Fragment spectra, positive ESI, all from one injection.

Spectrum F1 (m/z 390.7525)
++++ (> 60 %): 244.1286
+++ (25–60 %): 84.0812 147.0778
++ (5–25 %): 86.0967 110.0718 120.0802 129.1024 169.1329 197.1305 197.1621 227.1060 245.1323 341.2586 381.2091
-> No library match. No formula scored well. Fragments with one fitting formula: 120.0802 C8H10N+, 86.0967 C5H12N+, 84.0812 C5H10N+. Possible markers: 86.0967 (leucine or isoleucine immonium), 84.0812 (lysine or pipecolate immonium). Retention time: 143 s.

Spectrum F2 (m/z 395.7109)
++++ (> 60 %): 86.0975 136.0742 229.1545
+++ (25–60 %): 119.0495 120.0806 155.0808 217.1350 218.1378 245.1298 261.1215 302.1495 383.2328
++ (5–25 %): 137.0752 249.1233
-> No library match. No formula scored well. Fragments with one fitting formula: 120.0806 C8H10N+. Possible markers: 120.0806 (phenylalanine immonium). Retention time: 165 s.

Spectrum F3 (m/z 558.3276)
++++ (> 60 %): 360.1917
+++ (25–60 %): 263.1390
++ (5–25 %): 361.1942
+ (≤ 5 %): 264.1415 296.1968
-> Likely CC(C)C(N)C(=O)NC(C(=O)N1CCCC1C(=O)N1CCCC1C(=O)NC(Cc1ccccc1)C(=O)O)C(C)C or a close isomer (C29H43N5O6, [M+H]+). Likely class: Polypeptides. Retention time: 159 s.
Candidates for C29H43N5O6 [M+H]+, with the chance of each: 0.77 CC(C)C(N)C(=O)NC(C(=O)N1CCCC1C(=O)N1CCCC1C(=O)NC(Cc1ccccc1)C(=O)O)C(C)C; 0.23 something else
Peaks: 263.1390 = C14H19N2O3+; 296.1968 = C15H26N3O3+; 360.1917 = C19H26N3O4+

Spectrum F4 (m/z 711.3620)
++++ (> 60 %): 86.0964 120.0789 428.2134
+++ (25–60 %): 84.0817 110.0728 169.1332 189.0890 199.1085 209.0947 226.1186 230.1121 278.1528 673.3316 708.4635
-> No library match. No formula scored well. Fragments with one fitting formula: 86.0964 C5H12N+, 84.0817 C5H10N+. Possible markers: 86.0964 (leucine or isoleucine immonium), 84.0817 (lysine or pipecolate immonium). Retention time: 170 s.

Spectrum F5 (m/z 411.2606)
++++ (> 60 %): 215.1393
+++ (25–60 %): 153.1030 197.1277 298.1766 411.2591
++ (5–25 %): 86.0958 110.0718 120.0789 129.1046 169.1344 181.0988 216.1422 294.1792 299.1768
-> Ion C20H35N4O5+, likely [M+H]+ of C20H34N4O5; structure open. Retention time: 147 s.
Peaks: 86.0958 = C5H12N+; 110.0718 = C5H8N3+; 153.1030 = C8H13N2O+; 169.1344 = C9H17N2O+; 197.1277 = C10H17N2O2+; 215.1393 = C10H19N2O3+; 294.1792 = C15H24N3O3+; 299.1768 = C18H23N2O2+; 411.2591 = C20H35N4O5+ (precursor)

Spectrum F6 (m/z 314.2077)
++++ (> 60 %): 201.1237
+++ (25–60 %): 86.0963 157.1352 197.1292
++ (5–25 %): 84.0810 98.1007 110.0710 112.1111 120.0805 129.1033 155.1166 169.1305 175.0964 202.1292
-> Composition C15H28N3O4+; not identified further. Likely class: Carboxylic acids and derivatives. A better scan would help confirm this. Retention time: 145 s.
Peaks: 84.0810 = C5H10N+; 86.0963 = C5H12N+; 110.0710 = C5H8N3+; 112.1111 = C7H14N+; 120.0805 = C8H10N+; 155.1166 = C8H15N2O+; 175.0964 = C8H15O4+; 197.1292 = C10H17N2O2+; 201.1237 = C9H17N2O3+

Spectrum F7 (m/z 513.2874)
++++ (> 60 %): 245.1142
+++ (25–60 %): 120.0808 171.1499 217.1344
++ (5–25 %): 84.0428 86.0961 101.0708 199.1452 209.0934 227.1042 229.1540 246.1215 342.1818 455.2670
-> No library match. No formula scored well. Fragments with one fitting formula: 171.1499 C9H19N2O+, 120.0808 C8H10N+, 101.0708 C4H9N2O+, 86.0961 C5H12N+. Possible markers: 120.0808 (phenylalanine immonium), 86.0961 (leucine or isoleucine immonium). Retention time: 165 s.

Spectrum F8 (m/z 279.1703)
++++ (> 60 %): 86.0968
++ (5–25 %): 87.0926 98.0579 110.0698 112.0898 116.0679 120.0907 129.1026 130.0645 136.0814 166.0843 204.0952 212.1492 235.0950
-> Ion C15H23N2O3+, likely [M+H]+ of C15H22N2O3; structure open. Likely class: Carboxylic acids and derivatives. Retention time: 145 s.
Peaks: 86.0968 = C5H12N+; 87.0926 = C4H11N2+; 129.1026 = C6H13N2O+; 130.0645 = C9H8N+

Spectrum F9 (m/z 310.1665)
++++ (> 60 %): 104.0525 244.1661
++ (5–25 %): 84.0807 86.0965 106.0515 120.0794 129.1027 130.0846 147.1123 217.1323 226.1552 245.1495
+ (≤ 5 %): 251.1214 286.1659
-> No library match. No formula scored well. Fragments with one fitting formula: 129.1027 C6H13N2O+, 86.0965 C5H12N+, 84.0807 C5H10N+. Possible markers: 84.0807 (lysine or pipecolate immonium). Retention time: 142 s.

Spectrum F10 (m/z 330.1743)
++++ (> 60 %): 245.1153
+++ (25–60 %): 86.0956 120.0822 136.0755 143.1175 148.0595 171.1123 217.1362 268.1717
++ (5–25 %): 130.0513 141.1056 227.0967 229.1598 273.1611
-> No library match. No formula scored well. Fragments with one fitting formula: 86.0956 C5H12N+. Possible markers: 86.0956 (leucine or isoleucine immonium). Retention time: 152 s.

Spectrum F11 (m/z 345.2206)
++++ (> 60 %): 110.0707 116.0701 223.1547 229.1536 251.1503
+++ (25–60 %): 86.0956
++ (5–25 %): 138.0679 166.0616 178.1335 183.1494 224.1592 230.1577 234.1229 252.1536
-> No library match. No formula scored well. Fragments with one fitting formula: 116.0701 C5H10NO2+, 86.0956 C5H12N+. Possible markers: 86.0956 (leucine or isoleucine immonium). Retention time: 158 s.

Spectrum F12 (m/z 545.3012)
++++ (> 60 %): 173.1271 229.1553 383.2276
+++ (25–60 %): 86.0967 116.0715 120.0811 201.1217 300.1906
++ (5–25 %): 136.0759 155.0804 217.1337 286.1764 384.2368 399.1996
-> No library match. No formula scored well. Fragments with one fitting formula: 136.0759 C8H10NO+, 120.0811 C8H10N+, 86.0967 C5H12N+. Possible markers: 136.0759 (tyrosine immonium), 120.0811 (phenylalanine immonium), 86.0967 (leucine or isoleucine immonium). Retention time: 172 s.

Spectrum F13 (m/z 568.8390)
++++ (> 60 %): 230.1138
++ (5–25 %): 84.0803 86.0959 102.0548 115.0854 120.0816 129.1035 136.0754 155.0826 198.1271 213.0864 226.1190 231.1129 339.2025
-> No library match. No formula scored well. Fragments with one fitting formula: 120.0816 C8H10N+, 115.0854 C5H11N2O+, 102.0548 C4H8NO2+, 86.0959 C5H12N+, 84.0803 C5H10N+. Possible markers: 86.0959 (leucine or isoleucine immonium). Retention time: 154 s.

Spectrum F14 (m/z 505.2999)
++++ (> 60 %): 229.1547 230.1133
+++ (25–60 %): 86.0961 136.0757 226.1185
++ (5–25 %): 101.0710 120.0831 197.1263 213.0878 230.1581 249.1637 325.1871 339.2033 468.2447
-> Ion C26H41N4O6+, likely [M+H]+ of C26H40N4O6; structure open. Retention time: 157 s.
Peaks: 86.0961 = C5H12N+; 101.0710 = C4H9N2O+; 136.0757 = C8H10NO+; 213.0878 = C9H13N2O4+; 226.1185 = C10H16N3O3+; 229.1547 = C11H21N2O3+; 230.1133 = C9H16N3O4+; 249.1637 = C19H21+; 325.1871 = C15H25N4O4+

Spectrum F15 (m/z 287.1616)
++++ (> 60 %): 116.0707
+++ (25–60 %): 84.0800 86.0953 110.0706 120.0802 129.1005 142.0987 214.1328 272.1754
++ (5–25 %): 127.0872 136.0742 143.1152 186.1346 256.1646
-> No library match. No formula scored well. Fragments with one fitting formula: 127.0872 C6H11N2O+, 120.0802 C8H10N+, 116.0707 C5H10NO2+, 86.0953 C5H12N+, 84.0800 C5H10N+. Possible markers: 120.0802 (phenylalanine immonium), 86.0953 (leucine or isoleucine immonium), 84.0800 (lysine or pipecolate immonium). Retention time: 142 s.

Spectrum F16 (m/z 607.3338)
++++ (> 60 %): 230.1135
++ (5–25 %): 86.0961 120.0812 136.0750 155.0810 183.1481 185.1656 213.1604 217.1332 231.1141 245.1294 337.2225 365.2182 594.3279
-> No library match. No formula scored well. Fragments with one fitting formula: 120.0812 C8H10N+, 86.0961 C5H12N+. Retention time: 167 s.

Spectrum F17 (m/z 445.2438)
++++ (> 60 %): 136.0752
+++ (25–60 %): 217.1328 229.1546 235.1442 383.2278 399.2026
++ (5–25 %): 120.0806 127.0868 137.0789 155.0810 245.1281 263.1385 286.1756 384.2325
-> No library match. Candidate ion formulas, none certain: C23H33N4O5+ 0.09. Losses from the precursor: C2H6O to 399.2026. Fragments with one fitting formula: 127.0868 C6H11N2O+, 120.0806 C8H10N+. Retention time: 168 s.

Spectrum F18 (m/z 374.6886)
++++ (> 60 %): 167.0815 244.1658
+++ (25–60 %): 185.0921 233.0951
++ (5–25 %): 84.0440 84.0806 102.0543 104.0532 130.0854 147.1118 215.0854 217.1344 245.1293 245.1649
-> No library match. No formula scored well. Fragments with one fitting formula: 147.1118 C6H15N2O2+, 102.0543 C4H8NO2+, 84.0806 C5H10N+, 84.0440 C4H6NO+. Retention time: 145 s.

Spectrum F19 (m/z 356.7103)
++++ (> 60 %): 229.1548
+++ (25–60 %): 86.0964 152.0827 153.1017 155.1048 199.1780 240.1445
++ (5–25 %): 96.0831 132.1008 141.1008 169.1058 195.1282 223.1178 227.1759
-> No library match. No formula scored well. Fragments with one fitting formula: 86.0964 C5H12N+. Possible markers: 86.0964 (leucine or isoleucine immonium). Retention time: 158 s.

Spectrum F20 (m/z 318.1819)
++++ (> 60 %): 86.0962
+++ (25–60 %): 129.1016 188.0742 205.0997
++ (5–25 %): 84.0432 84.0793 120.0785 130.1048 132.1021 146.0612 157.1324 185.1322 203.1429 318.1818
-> Tentatively H-ile-trp-oh, CCC(C)C(N)C(=O)NC(Cc1c[nH]c2ccccc12)C(=O)O or a related isomer (C17H23N3O3, [M+H]+). Likely class: Carboxylic acids and derivatives. Retention time: 148 s.
Candidates for C17H23N3O3 [M+H]+, with the chance of each: 0.52 H-ile-trp-oh, CCC(C)C(N)C(=O)NC(Cc1c[nH]c2ccccc12)C(=O)O; 0.25 Leu-Trp, CC(C)CC(N)C(=O)NC(Cc1c[nH]c2ccccc12)C(=O)O; 0.23 something else
Peaks: 84.0432 = C4H6NO+; 84.0793 = C5H10N+; 86.0962 = C5H12N+; 129.1016 = C6H13N2O+; 132.1021 = C6H14NO2+; 157.1324 = C8H17N2O+; 185.1322 = C14H17+; 203.1429 = C14H19O+; 205.0997 = C16H13+; 318.1818 = C17H24N3O3+ (precursor)

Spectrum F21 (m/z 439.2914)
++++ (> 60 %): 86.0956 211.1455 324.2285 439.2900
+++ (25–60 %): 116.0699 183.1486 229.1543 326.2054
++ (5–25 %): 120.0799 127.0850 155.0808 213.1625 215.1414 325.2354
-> Ion C22H39N4O5+, likely [M+H]+ of C22H38N4O5; structure open. Likely class: Polypeptides. Retention time: 157 s.
Peaks: 86.0956 = C5H12N+; 116.0699 = C5H10NO2+; 120.0799 = C8H10N+; 127.0850 = C6H11N2O+; 155.0808 = C7H11N2O2+; 183.1486 = C10H19N2O+; 213.1625 = C16H21+; 215.1414 = C15H19O+; 229.1543 = C11H21N2O3+; 324.2285 = C17H30N3O3+; 326.2054 = C16H28N3O4+; 439.2900 = C22H39N4O5+ (precursor)

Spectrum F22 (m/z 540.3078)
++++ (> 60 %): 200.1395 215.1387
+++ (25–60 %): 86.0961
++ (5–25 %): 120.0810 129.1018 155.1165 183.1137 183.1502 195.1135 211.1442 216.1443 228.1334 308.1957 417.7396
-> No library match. No formula scored well. Fragments with one fitting formula: 120.0810 C8H10N+, 86.0961 C5H12N+. Possible markers: 86.0961 (leucine or isoleucine immonium). Retention time: 157 s.

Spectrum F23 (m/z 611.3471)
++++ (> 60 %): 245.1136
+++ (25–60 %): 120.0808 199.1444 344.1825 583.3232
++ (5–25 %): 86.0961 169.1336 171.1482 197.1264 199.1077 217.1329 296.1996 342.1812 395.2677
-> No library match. No formula scored well. Fragments with one fitting formula: 120.0808 C8H10N+, 86.0961 C5H12N+. Possible markers: 120.0808 (phenylalanine immonium), 86.0961 (leucine or isoleucine immonium). Retention time: 170 s.

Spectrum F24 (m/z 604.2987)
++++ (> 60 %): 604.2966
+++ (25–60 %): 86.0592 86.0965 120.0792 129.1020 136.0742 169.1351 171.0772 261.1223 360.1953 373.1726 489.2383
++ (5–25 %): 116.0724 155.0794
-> Tentatively beta-casochemotide-1, CC(C)C(NC(=O)C1CCCN1C(=O)C(N)Cc1ccc(O)cc1)C(=O)NC(CCC(=O)O)C(=O)N1CCCC1C(=O)O or a related isomer (C29H41N5O9, [M+H]+). Likely class: Polypeptides. Retention time: 145 s.
Candidates for C29H41N5O9 [M+H]+, with the chance of each: 0.50 beta-casochemotide-1, CC(C)C(NC(=O)C1CCCN1C(=O)C(N)Cc1ccc(O)cc1)C(=O)NC(CCC(=O)O)C(=O)N1CCCC1C(=O)O; 0.50 something else
Peaks: 86.0592 = C4H8NO+; 86.0965 = C5H12N+; 120.0792 = C8H10N+; 129.1020 = C6H13N2O+; 155.0794 = C5H9N5O+•; 171.0772 = C7H11N2O3+; 261.1223 = C14H17N2O3+; 604.2966 = C29H42N5O9+ (precursor)

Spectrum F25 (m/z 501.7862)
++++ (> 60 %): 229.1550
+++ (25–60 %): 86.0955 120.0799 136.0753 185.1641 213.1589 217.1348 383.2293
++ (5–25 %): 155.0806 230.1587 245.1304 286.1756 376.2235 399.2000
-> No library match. No formula scored well. Fragments with one fitting formula: 120.0799 C8H10N+, 86.0955 C5H12N+. Possible markers: 120.0799 (phenylalanine immonium), 86.0955 (leucine or isoleucine immonium). Retention time: 172 s.

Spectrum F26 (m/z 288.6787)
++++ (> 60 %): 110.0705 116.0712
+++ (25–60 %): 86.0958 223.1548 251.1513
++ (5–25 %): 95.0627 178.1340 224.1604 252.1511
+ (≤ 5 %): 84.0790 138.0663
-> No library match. No formula scored well. Fragments with one fitting formula: 86.0958 C5H12N+. Possible markers: 86.0958 (leucine or isoleucine immonium). Retention time: 147 s.

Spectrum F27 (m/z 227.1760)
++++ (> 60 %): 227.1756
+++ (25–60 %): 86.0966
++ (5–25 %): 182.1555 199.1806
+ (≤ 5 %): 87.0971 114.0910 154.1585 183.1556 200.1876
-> Tentatively Cyclo(L-leucyl-leucyl), CC(C)CC1NC(=O)C(CC(C)C)NC1=O or a related isomer (C12H22N2O2, [M+H]+). Likely class: Carboxylic acids and derivatives. Retention time: 169 s.
Candidates for C12H22N2O2 [M+H]+, with the chance of each: 0.51 Cyclo(L-leucyl-leucyl), CC(C)CC1NC(=O)C(CC(C)C)NC1=O; 0.04 Cyclo-(Leu-Ile), CCC(C)C1N=C(O)C(CC(C)C)N=C1O; 0.45 something else
Peaks: 86.0966 = C5H12N+; 114.0910 = C6H12NO+; 154.1585 = C10H20N+ loss of C2H3NO2; 199.1806 = C11H23N2O+ loss of CO; 227.1756 = C12H23N2O2+ (precursor)

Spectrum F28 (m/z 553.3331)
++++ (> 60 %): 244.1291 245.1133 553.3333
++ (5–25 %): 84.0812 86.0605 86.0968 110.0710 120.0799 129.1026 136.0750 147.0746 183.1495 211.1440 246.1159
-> Ion C26H45N6O7+, likely [M+H]+ of C26H44N6O7; structure open. A better scan would help confirm this. Retention time: 144 s.
Candidates for C26H44N6O7 [M+H]+, with the chance of each: 0.24 CC(C)CC(N)C(=O)N1CCCC1C(=O)NC(C(=O)N1CCCC1C(=O)NC(CCC(N)=O)C(=O)O)C(C)C; 0.76 something else
Peaks: 84.0812 = C5H10N+; 86.0605 = C4H8NO+; 86.0968 = C5H12N+; 110.0710 = C5H8N3+; 120.0799 = C8H10N+; 129.1026 = C6H13N2O+; 136.0750 = C8H10NO+; 183.1495 = C10H19N2O+; 211.1440 = C11H19N2O2+; 244.1291 = C10H18N3O4+; 553.3333 = C26H45N6O7+ (precursor)

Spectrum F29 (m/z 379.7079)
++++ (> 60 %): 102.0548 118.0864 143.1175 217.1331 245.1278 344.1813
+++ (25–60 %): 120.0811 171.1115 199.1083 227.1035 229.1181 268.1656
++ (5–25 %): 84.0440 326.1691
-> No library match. No formula scored well. Fragments with one fitting formula: 120.0811 C8H10N+, 118.0864 C5H12NO2+, 102.0548 C4H8NO2+, 84.0440 C4H6NO+. Possible markers: 120.0811 (phenylalanine immonium), 84.0440 (glutamate or glutamine fragment). Retention time: 159 s.

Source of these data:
Source given for the study: Homo sapiens
Mass spectrometer: maXis
Preparation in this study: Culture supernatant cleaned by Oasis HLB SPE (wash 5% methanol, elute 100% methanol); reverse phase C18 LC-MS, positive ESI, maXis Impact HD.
Medium: reinforced clostridial medium
Material: culture supernatant
Setting: anaerobic
Extract: SPE, 100% methanol elution
Method: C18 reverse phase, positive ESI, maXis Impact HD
Strain: Collinsella sp. 4 8 47FAA
Project: HMP cultures full set
Keywords: bacteria, cultures, gut
